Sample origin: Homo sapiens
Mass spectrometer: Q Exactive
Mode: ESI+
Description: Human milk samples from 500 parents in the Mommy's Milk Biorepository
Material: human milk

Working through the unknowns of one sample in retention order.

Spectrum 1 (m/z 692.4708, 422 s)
69.0702 (6, C5H9+), 81.0700 (13, C6H9+), 83.0857 (12, C6H11+), 91.8915 (16), 95.0856 (10, C7H11+), 96.0888 (7), 97.1012 (8, C7H13+), 107.0855 (8, C8H11+), 125.0962 (21, C8H13O+), 170.1176 (21, C9H16NO2+), 184.0732 (14, C10H11NNaO+), 210.1102 (100, C9H17NNaO3+), 211.0945 (8, C9H16NaO4+), 211.1134 (10), 224.1261 (16, C10H19NNaO3+), 225.1295 (6), 339.9931 (6), 347.7263 (6)
What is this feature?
C37H67NNaO9+; most likely C37H67NO9 as [M+Na]+. No structure assigned. Likely class: Glycerolipids. This scan alone may not settle the call. Confidence 0.90.
Structure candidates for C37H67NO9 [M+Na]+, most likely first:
  CCCCCCCCCCCCCCCC(=O)OCC(COC(=O)CCCCCCCC(N)=O)OC(=O)CCCCCCCC(=O)O (in silico): 0.12
  something else: 0.88

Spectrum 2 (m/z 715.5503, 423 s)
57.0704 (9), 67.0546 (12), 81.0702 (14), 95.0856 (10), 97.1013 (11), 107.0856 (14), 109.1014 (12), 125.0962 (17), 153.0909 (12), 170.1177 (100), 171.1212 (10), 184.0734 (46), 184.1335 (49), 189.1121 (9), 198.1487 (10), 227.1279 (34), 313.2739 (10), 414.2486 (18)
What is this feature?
Small ions: 170.1177 C9H16NO2+, 125.0962 C8H13O+, 109.1014 C8H13+, 107.0856 C8H11+, 97.1013 C7H13+, 95.0856 C7H11+, 81.0702 C6H9+, 67.0546 C5H7+, 57.0704 C4H9+.

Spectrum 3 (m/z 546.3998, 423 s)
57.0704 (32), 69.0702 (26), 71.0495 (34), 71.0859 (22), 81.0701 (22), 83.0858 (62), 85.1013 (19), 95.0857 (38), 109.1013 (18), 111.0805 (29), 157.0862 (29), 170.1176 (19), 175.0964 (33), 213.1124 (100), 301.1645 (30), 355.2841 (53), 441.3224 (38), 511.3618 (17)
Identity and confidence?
Precursor loses H2O + NH3 to 511.3618. Candidate ion formulas, none certain: C29H56NO8+ (87% of fragment height). If C29H56NO8+: peaks explained: 441.3224 C25H45O6+, 355.2841 C21H39O4+, 301.1645 C15H25O6+, 213.1124 C11H17O4+, 175.0964 C8H15O4+, 170.1176 C9H16NO2+, 157.0862 C8H13O3+, 111.0805 C7H11O+, 109.1013 C8H13+, 95.0857 C7H11+, 85.1013 C6H13+, 83.0858 C6H11+, 81.0701 C6H9+, 71.0859 C5H11+, 71.0495 C4H7O+, 69.0702 C5H9+, 57.0704 C4H9+.
